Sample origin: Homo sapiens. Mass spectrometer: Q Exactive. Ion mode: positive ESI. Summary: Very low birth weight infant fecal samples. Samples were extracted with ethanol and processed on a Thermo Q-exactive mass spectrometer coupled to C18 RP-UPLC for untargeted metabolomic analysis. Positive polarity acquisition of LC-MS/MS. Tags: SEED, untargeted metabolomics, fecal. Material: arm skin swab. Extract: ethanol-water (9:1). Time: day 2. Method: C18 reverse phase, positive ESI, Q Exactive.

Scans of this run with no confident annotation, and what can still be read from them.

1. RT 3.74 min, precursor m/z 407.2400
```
407.2401;1.000 "C21H36NaO6+ (precursor)"
371.2331;0.068
249.1463;0.299 "C13H22NaO3+"
245.0476;0.047
197.1902;0.145 "C13H25O+"
187.1330;0.046 "C10H19O3+"
153.0916;0.042 "C9H13O2+"
149.0962;0.048 "C10H13O+"
141.0911;0.040 "C8H13O2+"
135.0807;0.062
127.1118;0.053 "C8H15O+"
127.0756;0.040 "C7H11O2+"
125.0962;0.077
123.0806;0.099
121.1013;0.067
109.1013;0.110 "C8H13+"
109.0650;0.079 "C7H9O+"
107.0857;0.075 "C8H11+"
105.0702;0.039 "C8H9+"
99.0806;0.062 "C6H11O+"
99.0441;0.063 "C5H7O2+"
97.1015;0.054 "C7H13+"
97.0650;0.054 "C6H9O+"
95.0857;0.109 "C7H11+"
95.0494;0.052 "C6H7O+"
93.0700;0.074 "C7H9+"
85.0650;0.056 "C5H9O+"
83.0859;0.040 "C6H11+"
83.0495;0.055 "C5H7O+"
81.0701;0.096 "C6H9+"
71.0858;0.048 "C5H11+"
71.0496;0.042 "C4H7O+"
69.0702;0.059 "C5H9+"
67.0547;0.049 "C5H7+"
57.0705;0.061 "C4H9+"
55.0547;0.042 "C4H7+"
```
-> Tentative composition C21H36NaO6+. Another ion of the same compound would help confirm this. Estimated probability 0.51.

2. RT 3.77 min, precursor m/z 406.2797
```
372.2469;0.058
371.2437;0.230 "C20H35O6+ (H2O + NH3 lost)"
246.1421;0.048
245.1386;0.369 "C12H21O5+"
228.1316;0.042
227.1283;0.309
202.1521;0.125
201.1488;1.000 "C11H21O3+"
190.1159;0.027
189.1124;0.264 "C9H17O4+"
171.1019;0.059 "C9H15O3+"
153.0912;0.026
145.1225;0.058 "C8H17O2+"
143.1069;0.023
135.0807;0.029
127.1119;0.202 "C8H15O+"
125.0963;0.260
109.1014;0.068 "C8H13+"
107.0857;0.049 "C8H11+"
97.1014;0.169 "C7H13+"
89.0599;0.022
83.0857;0.049 "C6H11+"
81.0702;0.026
67.0546;0.044 "C5H7+"
57.0704;0.213 "C4H9+"
57.0340;0.046 "C3H5O+"
55.0548;0.030
```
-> Tentative composition C20H40NO7+.

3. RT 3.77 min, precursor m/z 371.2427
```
371.2425;0.372 "C20H35O6+ (precursor)"
227.1283;0.214 "C12H19O4+"
190.1158;0.044
189.1125;0.489 "C9H17O4+"
171.1019;0.095 "C9H15O3+"
163.1120;0.022
153.0914;0.059 "C9H13O2+"
149.0600;0.025
143.1069;0.058 "C8H15O2+"
135.0807;0.071
128.1152;0.039
127.1119;0.418 "C8H15O+"
126.0997;0.073
125.0963;0.752
123.0807;0.022
121.1015;0.024
111.0805;0.052 "C7H11O+"
109.1014;0.200 "C8H13+"
107.0857;0.169 "C8H11+"
105.0337;0.022
98.1046;0.047
97.1014;0.641 "C7H13+"
95.0856;0.044 "C7H11+"
93.0700;0.105 "C7H9+"
85.0650;0.027
83.0858;0.219 "C6H11+"
83.0493;0.023
81.0701;0.094 "C6H9+"
79.0546;0.057 "C6H7+"
69.0703;0.055 "C5H9+"
69.0339;0.057 "C4H5O+"
67.0547;0.173 "C5H7+"
59.0497;0.022
58.0738;0.041
57.0705;1.000 "C4H9+"
55.0548;0.174 "C4H7+"
```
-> Tentative composition C20H35O6+. Estimated probability 0.88.

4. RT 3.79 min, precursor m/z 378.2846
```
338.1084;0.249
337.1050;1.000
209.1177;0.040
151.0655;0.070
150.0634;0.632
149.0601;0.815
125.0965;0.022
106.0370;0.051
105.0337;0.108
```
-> The ion is C19H40NO6+. This scan alone may not settle the call. Some main peaks are unassigned, so the spectrum may be mixed.

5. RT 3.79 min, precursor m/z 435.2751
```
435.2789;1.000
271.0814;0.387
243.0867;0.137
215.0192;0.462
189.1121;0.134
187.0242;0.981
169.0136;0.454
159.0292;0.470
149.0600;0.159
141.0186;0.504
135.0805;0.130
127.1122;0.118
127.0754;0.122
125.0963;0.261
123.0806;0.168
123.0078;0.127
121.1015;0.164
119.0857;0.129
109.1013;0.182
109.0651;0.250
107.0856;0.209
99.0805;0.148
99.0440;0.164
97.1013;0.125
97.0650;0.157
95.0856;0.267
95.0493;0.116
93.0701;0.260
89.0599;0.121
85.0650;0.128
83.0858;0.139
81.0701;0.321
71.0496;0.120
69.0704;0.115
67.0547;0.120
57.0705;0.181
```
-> By mass alone: 119.0857 C9H11+, 109.1013 C8H13+, 107.0856 C8H11+, 97.1013 C7H13+, 95.0856 C7H11+, 93.0701 C7H9+, 89.0599 C4H9O2+, 83.0858 C6H11+, 81.0701 C6H9+, 69.0704 C5H9+, 67.0547 C5H7+, 57.0705 C4H9+. Formula candidates: C25H39O6+, score 0.46.

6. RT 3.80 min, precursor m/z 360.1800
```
150.0634;0.144
149.0601;1.000 "C9H9O2+"
106.0500;0.075 "C3H8NO3+"
105.0337;0.155 "C7H5O+"
60.0449;0.032
```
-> Tentative composition C20H26NO5+. Estimated probability 0.53.

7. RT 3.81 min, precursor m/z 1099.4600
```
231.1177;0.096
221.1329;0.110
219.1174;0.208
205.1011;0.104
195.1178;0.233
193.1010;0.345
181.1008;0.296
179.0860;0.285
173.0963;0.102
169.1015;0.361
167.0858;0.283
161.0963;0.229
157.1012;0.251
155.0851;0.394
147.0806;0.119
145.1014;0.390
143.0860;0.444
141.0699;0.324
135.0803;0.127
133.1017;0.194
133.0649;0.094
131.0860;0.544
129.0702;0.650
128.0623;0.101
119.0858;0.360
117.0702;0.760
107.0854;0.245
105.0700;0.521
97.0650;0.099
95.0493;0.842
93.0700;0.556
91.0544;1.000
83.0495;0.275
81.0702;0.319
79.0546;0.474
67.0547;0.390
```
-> By mass alone: 169.1015 C13H13+, 157.1012 C12H13+, 145.1014 C11H13+, 143.0860 C11H11+, 141.0699 C11H9+, 133.1017 C10H13+, 131.0860 C10H11+, 129.0702 C10H9+, 119.0858 C9H11+, 117.0702 C9H9+, 107.0854 C8H11+, 105.0700 C8H9+, 93.0700 C7H9+, 91.0544 C7H7+, 81.0702 C6H9+, 79.0546 C6H7+, 67.0547 C5H7+. Often a marker: 91.0544 (benzyl or tropylium); isomers are possible.

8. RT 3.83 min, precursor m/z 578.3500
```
544.3210;0.039
543.3171;0.129 "C28H47O10+ (H2O + NH3 lost)"
415.2329;0.038
398.2267;0.030
397.2235;0.141
373.2231;0.060 "C19H33O7+"
355.2122;0.076 "C19H31O6+"
246.1412;0.035
245.1385;0.265 "C12H21O5+"
228.1315;0.146
227.1284;1.000 "C12H19O4+"
190.1161;0.071
189.1125;0.647 "C9H17O4+"
171.1019;0.150 "C9H15O3+"
153.0915;0.069 "C9H13O2+"
143.1071;0.055 "C8H15O2+"
135.0806;0.063
126.0999;0.038
125.0964;0.473
121.1015;0.035
111.0807;0.038
109.1015;0.079 "C8H13+"
109.0648;0.030
107.0858;0.110 "C8H11+"
99.0805;0.033
98.1048;0.031
97.1014;0.290 "C7H13+"
95.0858;0.073 "C7H11+"
93.0701;0.059 "C7H9+"
83.0858;0.106 "C6H11+"
81.0701;0.062 "C6H9+"
79.0544;0.044 "C6H7+"
71.0860;0.044 "C5H11+"
69.0703;0.039
67.0547;0.080 "C5H7+"
55.0548;0.069 "C4H7+"
```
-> Tentative composition C28H52NO11+. Estimated probability 0.57.

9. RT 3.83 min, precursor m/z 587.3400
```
415.2339;0.143 "C21H35O8+"
399.2390;0.259 "C21H35O7+"
397.2204;0.150 "C21H33O7+"
245.1385;0.219 "C12H21O5+"
227.1281;1.000 "C12H19O4+"
189.1126;0.603 "C9H17O4+"
173.1175;0.116 "C9H17O3+"
171.1019;0.143 "C9H15O3+"
153.0914;0.193 "C9H13O2+"
149.0962;0.142 "C10H13O+"
143.1068;0.150 "C8H15O2+"
137.0964;0.115 "C9H13O+"
135.0807;0.157
133.1015;0.115 "C10H13+"
125.0963;0.947
123.0806;0.198
121.1013;0.132
111.0806;0.155 "C7H11O+"
109.1014;0.427 "C8H13+"
109.0650;0.141 "C7H9O+"
107.0857;0.361 "C8H11+"
99.0443;0.157 "C5H7O2+"
97.1014;0.575 "C7H13+"
97.0651;0.126 "C6H9O+"
95.0858;0.266 "C7H11+"
95.0492;0.116 "C6H7O+"
93.0701;0.239 "C7H9+"
89.0599;0.152 "C4H9O2+"
85.0650;0.144 "C5H9O+"
83.0857;0.241 "C6H11+"
83.0494;0.143 "C5H7O+"
81.0702;0.279 "C6H9+"
79.0545;0.145 "C6H7+"
67.0547;0.302 "C5H7+"
59.0497;0.319 "C3H7O+"
55.0548;0.218 "C4H7+"
```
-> Tentative composition C30H51O11+.

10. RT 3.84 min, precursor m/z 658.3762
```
623.3441;0.071 "C33H51O11+ (H2O + NH3 lost)"
453.2491;0.187 "C24H37O8+"
447.3488;0.058 "C28H47O4+"
415.2336;0.104 "C21H35O8+"
397.2233;0.217 "C21H33O7+"
245.1378;0.072 "C12H21O5+"
228.1315;0.115
227.1283;1.000 "C12H19O4+"
189.1125;0.262 "C9H17O4+"
171.1019;0.083 "C9H15O3+"
163.1121;0.221 "C11H15O+"
153.0914;0.098 "C9H13O2+"
145.1020;0.089 "C11H13+"
143.1070;0.070 "C8H15O2+"
135.1171;0.130 "C10H15+"
135.0810;0.064
133.1016;0.089 "C10H13+"
125.0964;0.396
123.0806;0.089
121.1015;0.093
119.0856;0.072 "C9H11+"
111.0804;0.069 "C7H11O+"
109.1014;0.096 "C8H13+"
109.0652;0.085 "C7H9O+"
107.0858;0.164 "C8H11+"
99.0441;0.084 "C5H7O2+"
97.1014;0.220 "C7H13+"
97.0651;0.062 "C6H9O+"
95.0857;0.159 "C7H11+"
95.0493;0.062 "C6H7O+"
93.0702;0.127 "C7H9+"
83.0857;0.083 "C6H11+"
81.0702;0.126 "C6H9+"
79.0546;0.065 "C6H7+"
67.0547;0.088 "C5H7+"
55.0548;0.080 "C4H7+"
```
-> Tentative composition C33H56NO12+. This scan alone may not settle the call. Estimated probability 0.70.

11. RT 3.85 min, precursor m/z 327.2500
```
327.2525;0.366 "C19H35O4+ (precursor)"
293.2112;0.256 "C18H29O3+ (CH6O lost)"
291.2315;0.148 "C19H31O2+ (2 H2O lost)"
291.1956;0.411
275.2010;0.152 "C18H27O2+ (CH8O2 lost)"
193.1227;0.591
167.1070;0.141 "C10H15O2+"
165.0913;0.228 "C10H13O2+"
151.1120;0.206 "C10H15O+"
147.1172;0.132 "C11H15+"
137.0965;0.130 "C9H13O+"
135.1169;0.141 "C10H15+"
135.0807;0.153
133.1015;0.162 "C10H13+"
125.0964;1.000
123.1169;0.142 "C9H15+"
123.0807;0.126
121.1013;0.241
119.0859;0.155 "C9H11+"
109.1014;0.365 "C8H13+"
107.0857;0.363 "C8H11+"
105.0701;0.128 "C8H9+"
99.0807;0.314 "C6H11O+"
97.1014;0.457 "C7H13+"
95.0857;0.475 "C7H11+"
93.0701;0.258 "C7H9+"
85.0650;0.166 "C5H9O+"
83.0858;0.399 "C6H11+"
81.0702;0.528 "C6H9+"
79.0545;0.163 "C6H7+"
71.0859;0.342 "C5H11+"
69.0703;0.381 "C5H9+"
67.0546;0.315 "C5H7+"
57.0705;0.275 "C4H9+"
55.0548;0.233 "C4H7+"
55.0184;0.183 "C3H3O+"
```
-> Tentative composition C19H35O4+. Estimated probability 0.56.

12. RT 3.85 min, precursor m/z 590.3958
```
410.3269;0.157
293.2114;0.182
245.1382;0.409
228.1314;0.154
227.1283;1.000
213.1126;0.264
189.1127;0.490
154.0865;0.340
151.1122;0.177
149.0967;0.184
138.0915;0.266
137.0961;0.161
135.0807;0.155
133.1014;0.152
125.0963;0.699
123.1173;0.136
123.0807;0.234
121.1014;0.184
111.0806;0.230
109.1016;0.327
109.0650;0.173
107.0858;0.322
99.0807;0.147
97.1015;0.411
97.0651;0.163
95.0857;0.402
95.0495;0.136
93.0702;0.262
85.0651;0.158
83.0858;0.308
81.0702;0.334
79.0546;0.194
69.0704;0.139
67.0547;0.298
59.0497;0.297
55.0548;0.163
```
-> By mass alone: 133.1014 C10H13+, 123.1173 C9H15+, 109.1016 C8H13+, 107.0858 C8H11+, 97.1015 C7H13+, 95.0857 C7H11+, 93.0702 C7H9+, 83.0858 C6H11+, 81.0702 C6H9+, 79.0546 C6H7+, 69.0704 C5H9+, 67.0547 C5H7+, 59.0497 C3H7O+, 55.0548 C4H7+. Formula candidates: C34H57NO5P+, score 0.11.

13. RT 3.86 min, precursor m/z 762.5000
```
415.2336;0.161 "C21H35O8+"
399.2393;0.129 "C21H35O7+"
397.2235;0.122 "C21H33O7+"
393.2628;1.000 "C23H37O5+"
277.2166;0.061 "C18H29O2+"
245.1380;0.105 "C12H21O5+"
228.1314;0.109
227.1284;0.739 "C12H19O4+"
213.1125;0.061 "C11H17O4+"
189.1126;0.324 "C9H17O4+"
171.1017;0.098 "C9H15O3+"
163.1116;0.054 "C11H15O+"
155.1068;0.052 "C9H15O2+"
153.0917;0.108 "C9H13O2+"
151.1123;0.065 "C10H15O+"
137.0965;0.066 "C9H13O+"
135.0807;0.056
133.0860;0.063 "C6H13O3+"
125.0964;0.508
123.0807;0.099
121.1016;0.080
111.0805;0.056 "C7H11O+"
109.1014;0.109 "C8H13+"
109.0650;0.067 "C7H9O+"
107.0858;0.184 "C8H11+"
97.1015;0.297 "C7H13+"
95.0859;0.121 "C7H11+"
95.0493;0.054 "C6H7O+"
93.0701;0.096 "C7H9+"
89.0598;0.121 "C4H9O2+"
83.0858;0.131 "C6H11+"
81.0703;0.140 "C6H9+"
79.0546;0.087 "C6H7+"
69.0704;0.070 "C5H9+"
67.0547;0.111 "C5H7+"
55.0549;0.094 "C4H7+"
```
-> Likely formula C39H68O13 ([M+NH4]+, ion C39H72NO13+). Estimated probability 0.75.

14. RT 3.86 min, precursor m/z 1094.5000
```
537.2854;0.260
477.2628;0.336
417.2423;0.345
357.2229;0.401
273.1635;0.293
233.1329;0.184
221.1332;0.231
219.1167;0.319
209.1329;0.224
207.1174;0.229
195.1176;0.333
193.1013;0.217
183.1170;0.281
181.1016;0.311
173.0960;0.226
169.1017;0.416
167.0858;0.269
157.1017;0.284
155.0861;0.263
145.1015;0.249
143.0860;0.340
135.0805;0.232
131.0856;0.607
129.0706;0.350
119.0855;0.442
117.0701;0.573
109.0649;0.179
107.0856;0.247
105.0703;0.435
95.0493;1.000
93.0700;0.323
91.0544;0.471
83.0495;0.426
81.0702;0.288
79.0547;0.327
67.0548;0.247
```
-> By mass alone: 169.1017 C13H13+, 157.1017 C12H13+, 155.0861 C12H11+, 145.1015 C11H13+, 143.0860 C11H11+, 131.0856 C10H11+, 129.0706 C10H9+, 119.0855 C9H11+, 117.0701 C9H9+, 107.0856 C8H11+, 105.0703 C8H9+, 93.0700 C7H9+, 91.0544 C7H7+, 81.0702 C6H9+, 79.0547 C6H7+, 67.0548 C5H7+. Often a marker: 91.0544 (benzyl or tropylium); isomers are possible.

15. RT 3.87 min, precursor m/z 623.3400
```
623.3412;1.000 "C31H52NaO11+ (precursor)"
437.2149;0.173
436.2407;0.098
435.2348;0.312 "C22H36NaO7+"
228.1315;0.059
227.1280;0.304 "C12H19O4+"
211.0946;0.297 "C9H16NaO4+"
210.1189;0.061
209.1154;0.504 "C10H18NaO3+"
189.1123;0.186 "C9H17O4+"
155.1070;0.060 "C9H15O2+"
153.0916;0.071 "C9H13O2+"
149.0966;0.068 "C10H13O+"
145.1016;0.064 "C11H13+"
140.0687;0.072
135.0806;0.080
133.1016;0.109 "C10H13+"
125.0964;0.394
123.1171;0.128 "C9H15+"
123.0807;0.064
121.1013;0.087
119.0860;0.059 "C9H11+"
111.0806;0.068 "C7H11O+"
109.1014;0.109 "C8H13+"
107.0859;0.117 "C8H11+"
99.0443;0.090 "C5H7O2+"
97.1014;0.204 "C7H13+"
97.0650;0.059 "C6H9O+"
95.0859;0.137 "C7H11+"
95.0492;0.078 "C6H7O+"
93.0697;0.113 "C7H9+"
83.0858;0.152 "C6H11+"
83.0492;0.057 "C5H7O+"
81.0703;0.189 "C6H9+"
67.0547;0.063 "C5H7+"
55.0548;0.074 "C4H7+"
```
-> Likely formula C31H52O11 ([M+Na]+, ion C31H52NaO11+). Estimated probability 0.80.

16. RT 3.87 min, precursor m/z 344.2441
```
307.2624;0.064
292.1989;0.061
291.2667;0.066
291.1959;0.240 "C18H27O3+ (2 H2O + NH3 lost)"
194.1266;0.130
193.1228;1.000
189.1127;0.083 "C9H17O4+"
165.0915;0.050 "C10H13O2+"
163.0759;0.069 "C10H11O2+"
161.1330;0.046 "C12H17+"
151.1122;0.045 "C10H15O+"
149.1329;0.048 "C11H17+"
147.1174;0.049 "C11H15+"
135.1170;0.069 "C10H15+"
133.1014;0.065 "C10H13+"
125.0964;0.096
123.1171;0.068 "C9H15+"
121.1015;0.095
119.0859;0.068 "C9H11+"
111.1171;0.120 "C8H15+"
109.1014;0.160 "C8H13+"
107.0858;0.093 "C8H11+"
105.0337;0.058 "C7H5O+"
103.0756;0.115 "C5H11O2+"
99.0807;0.120 "C6H11O+"
97.1014;0.281 "C7H13+"
95.0858;0.201 "C7H11+"
93.0701;0.075 "C7H9+"
83.0858;0.211 "C6H11+"
81.0702;0.198 "C6H9+"
75.0444;0.102 "C3H7O2+"
71.0860;0.148 "C5H11+"
69.0703;0.208 "C5H9+"
67.0547;0.111 "C5H7+"
57.0704;0.099 "C4H9+"
55.0549;0.083 "C4H7+"
```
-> Tentative composition C18H34NO5+. Estimated probability 0.63.
